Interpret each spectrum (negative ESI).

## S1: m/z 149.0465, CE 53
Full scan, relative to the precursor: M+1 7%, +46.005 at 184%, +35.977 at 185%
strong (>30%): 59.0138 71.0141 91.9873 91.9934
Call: Ion formula probably C5H9O5-. Observed at 4.6 min.
Annotated peaks: 59.0138 = C2H3O2- (C3H6O3 lost); 71.0141 = C3H3O2- (C2H6O3 lost)

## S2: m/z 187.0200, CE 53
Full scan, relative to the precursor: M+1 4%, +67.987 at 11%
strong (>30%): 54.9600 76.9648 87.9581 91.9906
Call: Reads as inorganic or metal-containing ion. Observed at 4.6 min.

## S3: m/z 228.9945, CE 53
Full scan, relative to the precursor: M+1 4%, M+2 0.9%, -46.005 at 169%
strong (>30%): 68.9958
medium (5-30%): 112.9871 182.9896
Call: Ion formula probably C4H3F6O4-. Observed at 4.7 min.
Annotated peaks: 68.9958 = CF3-; 182.9896 = C3HF6O2- (CH2O2 lost)

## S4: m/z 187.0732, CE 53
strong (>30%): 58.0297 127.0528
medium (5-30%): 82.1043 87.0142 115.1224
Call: Mass differences fit C2H4O2 to 127.0528, C5H7NO3 to 58.0297. Small ions: 58.0297 C2H4NO-. The spectrum may be mixed. Observed at 4.7 min.

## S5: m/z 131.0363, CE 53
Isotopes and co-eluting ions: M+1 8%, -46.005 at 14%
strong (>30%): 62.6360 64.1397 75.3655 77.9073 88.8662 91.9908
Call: Ion formula probably C6H3N4-. Some main peaks are unassigned, so the spectrum may be mixed. Observed at 4.7 min.

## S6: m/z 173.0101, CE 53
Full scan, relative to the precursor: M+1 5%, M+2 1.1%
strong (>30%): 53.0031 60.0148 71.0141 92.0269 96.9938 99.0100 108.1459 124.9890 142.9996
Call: Ion C6H5O6-, likely [M-H]- of C6H6O6; structure open. Observed at 4.7 min.
Annotated peaks: 53.0031 = C3HO-; 71.0141 = C3H3O2-; 96.9938 = C4HO3- (C2H4O3 lost); 142.9996 = C5H3O5- (CH2O lost)
Possible structures for C6H6O6 [M-H]- (probability): Dehydroascorbic acid, O=C1OC(C(O)CO)C(=O)C1=O (22%); something else (78%)

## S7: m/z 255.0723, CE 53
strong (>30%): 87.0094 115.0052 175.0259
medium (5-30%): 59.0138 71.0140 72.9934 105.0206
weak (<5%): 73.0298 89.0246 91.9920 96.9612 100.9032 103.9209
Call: Ion formula probably C8H15O9-. The spectrum may be mixed. Observed at 4.7 min.
Annotated peaks: 59.0138 = C2H3O2-; 71.0140 = C3H3O2-; 72.9934 = C2HO3-; 87.0094 = C3H3O3-; 175.0259 = C6H7O6- (C2H8O3 lost)

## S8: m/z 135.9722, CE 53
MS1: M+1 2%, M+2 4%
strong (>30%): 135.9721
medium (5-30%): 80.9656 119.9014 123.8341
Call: Reads as inorganic or metal-containing ion. This scan alone may not settle the call. Observed at 4.8 min.

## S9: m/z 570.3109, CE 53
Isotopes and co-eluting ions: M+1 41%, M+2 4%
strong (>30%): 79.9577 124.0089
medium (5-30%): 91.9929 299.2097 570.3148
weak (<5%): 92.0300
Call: Ion formula probably C29H48NO8S-. Observed at 4.8 min.

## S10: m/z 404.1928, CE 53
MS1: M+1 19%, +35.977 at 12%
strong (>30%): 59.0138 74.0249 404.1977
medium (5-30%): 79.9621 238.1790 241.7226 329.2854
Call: Candidate ion formulas, none certain: C18H30NO9-, score 0.66. The first would be C18H31NO9 as [M-H]-. Assuming C18H30NO9-: fragments: 74.0249 C2H4NO2-, 59.0138 C2H3O2-. Observed at 4.8 min.

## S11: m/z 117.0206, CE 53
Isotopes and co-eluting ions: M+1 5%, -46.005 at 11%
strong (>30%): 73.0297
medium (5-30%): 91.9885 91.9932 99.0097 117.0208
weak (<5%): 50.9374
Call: Mass differences fit H2O to 99.0097. Small ions: 73.0297 C3H5O2-. Observed at 4.9 min.

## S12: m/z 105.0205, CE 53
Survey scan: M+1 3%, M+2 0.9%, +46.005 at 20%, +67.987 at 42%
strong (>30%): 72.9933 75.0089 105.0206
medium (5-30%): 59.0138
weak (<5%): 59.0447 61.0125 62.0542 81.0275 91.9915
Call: Mass differences fit CH2O to 75.0089, CH4O to 72.9933. Small ions: 75.0089 C2H3O3-, 72.9933 C2HO3-, 59.0138 C2H3O2-. Observed at 4.9 min.

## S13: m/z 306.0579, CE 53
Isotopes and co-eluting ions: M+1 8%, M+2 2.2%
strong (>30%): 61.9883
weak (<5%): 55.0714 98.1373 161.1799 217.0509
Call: Candidate ion formulas, none certain: C9H12N3O9-, score 0.78. Observed at 5.0 min.

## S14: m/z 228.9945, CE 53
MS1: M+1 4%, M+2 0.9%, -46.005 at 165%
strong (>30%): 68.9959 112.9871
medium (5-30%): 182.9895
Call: Ion formula probably C4H3F6O4-. Observed at 5.1 min.
Annotated peaks: 68.9959 = CF3-; 182.9895 = C3HF6O2- (CH2O2 lost)

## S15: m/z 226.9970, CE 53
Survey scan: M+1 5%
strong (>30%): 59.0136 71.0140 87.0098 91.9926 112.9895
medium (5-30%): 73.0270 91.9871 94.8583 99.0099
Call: Probably not a sample metabolite as such: magnesium adduct ion, MgC8H8O4Cl-. Observed at 5.1 min.

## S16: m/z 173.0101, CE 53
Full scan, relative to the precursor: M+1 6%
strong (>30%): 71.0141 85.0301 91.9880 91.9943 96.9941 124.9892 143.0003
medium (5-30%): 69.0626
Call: Mass differences fit CH2O to 143.0003. Small ions: 71.0141 C3H3O2-. Observed at 5.1 min.

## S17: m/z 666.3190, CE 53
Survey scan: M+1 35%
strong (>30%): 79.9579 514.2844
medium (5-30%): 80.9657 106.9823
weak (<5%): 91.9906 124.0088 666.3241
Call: Candidate ion formulas, none certain: C37H46F2N3O4S-, score 0.34. Observed at 5.1 min.

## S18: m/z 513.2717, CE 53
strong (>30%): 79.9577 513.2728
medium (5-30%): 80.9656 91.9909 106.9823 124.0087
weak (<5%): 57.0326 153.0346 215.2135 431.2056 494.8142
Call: Ion C26H42NO7S-, likely [M-H]- of C26H43NO7S; structure open. What was isolated is the M+1 isotope of that ion. Observed at 5.1 min.

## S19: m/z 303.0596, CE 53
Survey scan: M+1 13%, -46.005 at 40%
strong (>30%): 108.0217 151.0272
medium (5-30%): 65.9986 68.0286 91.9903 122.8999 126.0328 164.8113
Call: Possibly a dimer of the ion at 151.0272. Candidate ion formulas, none certain: C7H16N2O9P-, score 0.39. Observed at 5.1 min.

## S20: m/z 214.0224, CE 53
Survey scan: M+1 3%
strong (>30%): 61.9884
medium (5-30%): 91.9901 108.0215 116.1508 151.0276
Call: Ion formula probably C5H4N5O5-. Observed at 5.1 min.

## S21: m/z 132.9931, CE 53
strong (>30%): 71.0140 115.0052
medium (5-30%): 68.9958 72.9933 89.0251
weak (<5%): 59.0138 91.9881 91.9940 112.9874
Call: Small ions: 71.0140 C3H3O2-. The spectrum may be mixed. Observed at 5.2 min.

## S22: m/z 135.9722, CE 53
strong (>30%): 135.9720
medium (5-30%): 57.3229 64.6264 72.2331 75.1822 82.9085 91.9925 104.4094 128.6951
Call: Reads as inorganic or metal-containing ion. This scan alone may not settle the call. Observed at 5.2 min.

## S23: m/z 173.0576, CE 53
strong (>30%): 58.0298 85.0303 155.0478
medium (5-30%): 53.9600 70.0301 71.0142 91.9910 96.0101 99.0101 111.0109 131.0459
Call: Ion formula probably C6H9N2O4-. The spectrum may be mixed. Observed at 5.2 min.
Annotated peaks: 58.0298 = C2H4NO-; 70.0301 = C3H4NO-; 71.0142 = C3H3O2-; 85.0303 = C4H5O2- (C2H4N2O2 lost); 96.0101 = C4H2NO2- (C2H7NO2 lost); 131.0459 = C4H7N2O3- (C2H2O lost)

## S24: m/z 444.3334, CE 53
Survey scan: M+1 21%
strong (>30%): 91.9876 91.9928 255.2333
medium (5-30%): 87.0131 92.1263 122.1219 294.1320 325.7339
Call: Ion formula probably C24H46NO6-. Some main peaks are unassigned, so the spectrum may be mixed. Observed at 5.2 min.

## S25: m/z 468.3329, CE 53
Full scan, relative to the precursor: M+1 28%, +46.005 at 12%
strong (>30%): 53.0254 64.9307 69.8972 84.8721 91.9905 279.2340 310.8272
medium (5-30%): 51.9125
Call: A weak lead: CAR 18:2, C25H45NO4, [M+HCOO]-. Some main peaks are unassigned, so the spectrum may be mixed. Observed at 5.2 min.

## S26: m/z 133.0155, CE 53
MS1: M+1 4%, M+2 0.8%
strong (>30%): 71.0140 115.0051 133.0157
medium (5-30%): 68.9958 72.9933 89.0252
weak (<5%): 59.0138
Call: Ion formula probably C5HN4O-. This scan alone may not settle the call. Observed at 5.3 min.

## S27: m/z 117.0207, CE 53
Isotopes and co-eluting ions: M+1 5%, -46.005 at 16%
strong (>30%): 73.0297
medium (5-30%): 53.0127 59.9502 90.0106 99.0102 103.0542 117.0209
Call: Mass differences fit H2O to 99.0102, HCN to 90.0106. Small ions: 73.0297 C3H5O2-. Observed at 5.3 min.

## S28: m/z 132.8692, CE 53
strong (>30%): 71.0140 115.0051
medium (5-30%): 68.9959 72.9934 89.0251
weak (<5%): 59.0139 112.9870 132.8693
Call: No confident match or formula. The spectrum may be mixed. Observed at 5.3 min.

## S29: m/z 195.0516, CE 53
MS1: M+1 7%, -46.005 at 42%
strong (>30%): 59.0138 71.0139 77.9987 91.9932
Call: Ion formula probably C6H11O7-. This scan alone may not settle the call. Observed at 5.4 min.
Annotated peaks: 59.0138 = C2H3O2-; 71.0139 = C3H3O2-

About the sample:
Organism or sample type: Mus musculus
Acquired on: Thermo Q Exactive Orbitrap
Sample metadata: treatment: vehicle (saline); time: 4 h after injection; material: duodenum intestinal content; chromatography: HILIC; Merck SeQuant ZIC-HILIC (150 x 2.1 mm, 5 µm); treatment group: Vehicle; sample source: Intestinal content
Data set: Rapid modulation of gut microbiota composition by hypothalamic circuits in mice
